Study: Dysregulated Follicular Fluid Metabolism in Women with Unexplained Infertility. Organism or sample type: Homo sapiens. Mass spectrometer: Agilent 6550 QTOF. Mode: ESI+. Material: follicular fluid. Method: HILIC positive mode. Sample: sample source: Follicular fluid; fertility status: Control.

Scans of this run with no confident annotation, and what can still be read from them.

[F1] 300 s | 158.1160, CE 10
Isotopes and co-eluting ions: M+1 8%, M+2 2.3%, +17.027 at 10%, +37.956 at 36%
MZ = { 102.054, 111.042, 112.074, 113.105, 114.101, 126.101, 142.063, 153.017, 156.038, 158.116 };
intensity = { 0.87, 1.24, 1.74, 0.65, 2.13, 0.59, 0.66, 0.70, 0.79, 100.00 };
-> Best ion formula, uncertain: C8H16NO2+.

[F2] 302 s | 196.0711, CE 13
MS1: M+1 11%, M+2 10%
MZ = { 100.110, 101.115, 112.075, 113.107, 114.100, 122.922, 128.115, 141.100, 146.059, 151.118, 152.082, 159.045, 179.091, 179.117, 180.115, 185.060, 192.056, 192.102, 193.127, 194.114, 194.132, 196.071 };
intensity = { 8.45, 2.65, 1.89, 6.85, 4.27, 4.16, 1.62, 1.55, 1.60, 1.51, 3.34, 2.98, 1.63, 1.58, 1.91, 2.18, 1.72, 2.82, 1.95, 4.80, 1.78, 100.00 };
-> Precursor loses CO2 to 152.082. Low-mass fragments fit 100.110 C6H14N+.

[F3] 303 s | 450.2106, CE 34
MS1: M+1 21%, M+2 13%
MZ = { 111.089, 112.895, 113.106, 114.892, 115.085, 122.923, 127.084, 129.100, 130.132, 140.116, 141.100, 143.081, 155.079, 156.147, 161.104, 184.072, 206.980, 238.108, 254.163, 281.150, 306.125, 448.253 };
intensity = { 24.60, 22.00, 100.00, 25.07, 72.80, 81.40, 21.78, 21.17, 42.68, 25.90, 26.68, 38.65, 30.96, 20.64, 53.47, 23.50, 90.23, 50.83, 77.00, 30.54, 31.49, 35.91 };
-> Low-mass fragments fit 140.116 C7H14N3+, 130.132 C6H16N3+, 115.085 C5H11N2O+, 113.106 C6H13N2+.

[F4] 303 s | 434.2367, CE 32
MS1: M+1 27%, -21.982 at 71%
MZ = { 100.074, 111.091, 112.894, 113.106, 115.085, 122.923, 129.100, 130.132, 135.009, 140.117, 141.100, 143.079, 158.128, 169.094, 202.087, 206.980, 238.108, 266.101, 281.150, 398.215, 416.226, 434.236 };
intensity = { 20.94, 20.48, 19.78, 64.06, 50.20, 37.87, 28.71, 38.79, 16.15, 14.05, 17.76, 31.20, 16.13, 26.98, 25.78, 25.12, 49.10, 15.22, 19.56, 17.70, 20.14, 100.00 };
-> Precursor loses H2O to 416.226, 2 H2O to 398.215. Low-mass fragments fit 143.079 C6H11N2O2+, 140.117 C7H14N3+, 130.132 C6H16N3+, 115.085 C5H11N2O+, 113.106 C6H13N2+, 111.091 C6H11N2+.

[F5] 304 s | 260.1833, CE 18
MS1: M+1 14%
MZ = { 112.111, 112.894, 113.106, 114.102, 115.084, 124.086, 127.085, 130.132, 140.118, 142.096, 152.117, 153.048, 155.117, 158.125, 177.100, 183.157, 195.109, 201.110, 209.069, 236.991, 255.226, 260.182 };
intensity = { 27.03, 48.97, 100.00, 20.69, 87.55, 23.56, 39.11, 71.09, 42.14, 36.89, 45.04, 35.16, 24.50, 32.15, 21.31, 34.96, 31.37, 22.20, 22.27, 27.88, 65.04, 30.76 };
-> Precursor loses C3H9N to 201.110. Low-mass fragments fit 152.117 C8H14N3+, 113.106 C6H13N2+, 112.111 C7H14N+.

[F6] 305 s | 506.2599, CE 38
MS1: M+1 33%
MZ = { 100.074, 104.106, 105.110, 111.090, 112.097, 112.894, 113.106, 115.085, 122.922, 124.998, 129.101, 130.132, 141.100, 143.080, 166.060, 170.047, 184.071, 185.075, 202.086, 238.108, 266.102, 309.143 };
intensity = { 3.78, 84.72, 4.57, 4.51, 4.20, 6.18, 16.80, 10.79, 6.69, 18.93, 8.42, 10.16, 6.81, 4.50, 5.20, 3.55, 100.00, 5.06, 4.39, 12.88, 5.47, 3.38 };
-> Low-mass fragments fit 130.132 C6H16N3+, 115.085 C5H11N2O+, 113.106 C6H13N2+, 104.106 C5H14NO+. Often a marker: 104.106 (choline); isomers are possible.

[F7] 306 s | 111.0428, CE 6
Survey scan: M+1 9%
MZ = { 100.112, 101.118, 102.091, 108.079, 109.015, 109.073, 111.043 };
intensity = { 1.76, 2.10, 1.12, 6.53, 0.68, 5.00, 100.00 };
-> Best ion formula, uncertain: C6H7O2+. Possibly formed in the source.

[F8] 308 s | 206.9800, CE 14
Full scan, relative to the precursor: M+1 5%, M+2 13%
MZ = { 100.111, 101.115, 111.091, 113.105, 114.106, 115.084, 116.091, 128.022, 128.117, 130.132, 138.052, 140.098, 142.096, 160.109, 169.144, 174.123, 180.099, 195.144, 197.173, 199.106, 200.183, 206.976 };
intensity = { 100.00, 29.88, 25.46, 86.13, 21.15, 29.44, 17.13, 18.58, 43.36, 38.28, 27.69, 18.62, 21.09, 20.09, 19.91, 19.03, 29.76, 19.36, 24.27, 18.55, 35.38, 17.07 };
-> Unassigned.

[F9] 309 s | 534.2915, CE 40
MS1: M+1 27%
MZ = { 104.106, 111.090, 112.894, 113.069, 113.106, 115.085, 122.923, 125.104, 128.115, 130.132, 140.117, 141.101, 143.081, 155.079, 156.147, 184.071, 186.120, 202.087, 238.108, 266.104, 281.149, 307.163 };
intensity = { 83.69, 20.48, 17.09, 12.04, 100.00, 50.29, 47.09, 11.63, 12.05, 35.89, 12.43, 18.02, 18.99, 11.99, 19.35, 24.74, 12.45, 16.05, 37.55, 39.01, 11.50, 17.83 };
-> Composition C24H50KNO7P+; not identified further. Another ion of the same compound would help confirm this.

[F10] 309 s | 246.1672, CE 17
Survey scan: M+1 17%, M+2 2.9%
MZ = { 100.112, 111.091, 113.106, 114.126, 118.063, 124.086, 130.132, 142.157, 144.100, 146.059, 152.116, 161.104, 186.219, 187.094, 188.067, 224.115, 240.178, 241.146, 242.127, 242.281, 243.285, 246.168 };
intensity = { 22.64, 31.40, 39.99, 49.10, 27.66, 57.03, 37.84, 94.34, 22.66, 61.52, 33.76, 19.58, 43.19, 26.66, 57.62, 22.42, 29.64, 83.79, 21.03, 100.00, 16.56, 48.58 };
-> Composition C12H24NO4+; not identified further. A better scan would help confirm this. Some main peaks are unassigned, so the spectrum may be mixed.

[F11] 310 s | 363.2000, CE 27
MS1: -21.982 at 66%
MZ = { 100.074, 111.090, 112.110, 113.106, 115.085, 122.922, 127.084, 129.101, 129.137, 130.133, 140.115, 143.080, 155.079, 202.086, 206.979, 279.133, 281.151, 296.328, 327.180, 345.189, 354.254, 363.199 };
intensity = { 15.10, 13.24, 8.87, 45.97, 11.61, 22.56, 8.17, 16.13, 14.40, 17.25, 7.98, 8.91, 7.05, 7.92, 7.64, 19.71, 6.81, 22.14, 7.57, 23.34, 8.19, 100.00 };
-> Precursor loses H2O to 345.189, 2 H2O to 327.180. Low-mass fragments fit 143.080 C6H11N2O2+, 130.133 C6H16N3+, 129.137 C7H17N2+, 115.085 C5H11N2O+, 113.106 C6H13N2+.

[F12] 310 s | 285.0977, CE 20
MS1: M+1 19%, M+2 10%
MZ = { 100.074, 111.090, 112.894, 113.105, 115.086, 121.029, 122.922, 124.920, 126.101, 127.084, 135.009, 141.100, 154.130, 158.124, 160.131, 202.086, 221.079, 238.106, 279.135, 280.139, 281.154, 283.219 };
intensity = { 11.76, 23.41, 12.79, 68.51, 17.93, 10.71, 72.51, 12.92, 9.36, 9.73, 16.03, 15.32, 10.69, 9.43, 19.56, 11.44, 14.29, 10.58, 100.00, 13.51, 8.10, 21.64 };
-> Best ion formula, uncertain: C14H18KN2O2+. Another ion of the same compound would help confirm this. Some main peaks are unassigned, so the spectrum may be mixed.

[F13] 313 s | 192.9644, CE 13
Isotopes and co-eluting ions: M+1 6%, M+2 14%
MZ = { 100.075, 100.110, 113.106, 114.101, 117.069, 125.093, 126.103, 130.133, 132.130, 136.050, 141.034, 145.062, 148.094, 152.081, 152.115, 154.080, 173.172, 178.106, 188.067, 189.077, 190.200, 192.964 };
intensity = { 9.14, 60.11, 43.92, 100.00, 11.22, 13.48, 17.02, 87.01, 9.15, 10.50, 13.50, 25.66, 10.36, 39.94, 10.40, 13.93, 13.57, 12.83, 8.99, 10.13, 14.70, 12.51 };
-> Unknown.

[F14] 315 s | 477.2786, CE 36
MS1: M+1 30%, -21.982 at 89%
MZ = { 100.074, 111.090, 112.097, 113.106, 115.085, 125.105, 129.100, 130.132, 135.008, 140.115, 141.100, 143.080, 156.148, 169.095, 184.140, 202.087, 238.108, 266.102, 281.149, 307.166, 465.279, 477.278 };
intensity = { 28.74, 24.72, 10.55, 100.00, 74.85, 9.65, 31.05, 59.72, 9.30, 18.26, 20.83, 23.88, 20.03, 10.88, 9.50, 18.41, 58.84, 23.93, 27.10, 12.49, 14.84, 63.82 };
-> Low-mass fragments fit 156.148 C8H18N3+, 143.080 C6H11N2O2+, 130.132 C6H16N3+, 115.085 C5H11N2O+, 113.106 C6H13N2+, 111.090 C6H11N2+.

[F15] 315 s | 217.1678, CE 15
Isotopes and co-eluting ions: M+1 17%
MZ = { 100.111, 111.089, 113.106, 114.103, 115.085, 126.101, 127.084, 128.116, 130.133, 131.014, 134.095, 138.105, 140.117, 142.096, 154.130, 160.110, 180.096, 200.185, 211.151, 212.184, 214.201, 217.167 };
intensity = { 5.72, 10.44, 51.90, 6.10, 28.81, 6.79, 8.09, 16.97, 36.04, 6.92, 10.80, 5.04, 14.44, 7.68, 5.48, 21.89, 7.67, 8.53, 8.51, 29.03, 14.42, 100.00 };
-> Low-mass fragments fit 160.110 C11H14N+, 134.095 C9H12N+, 113.106 C6H13N2+, 100.111 C6H14N+.
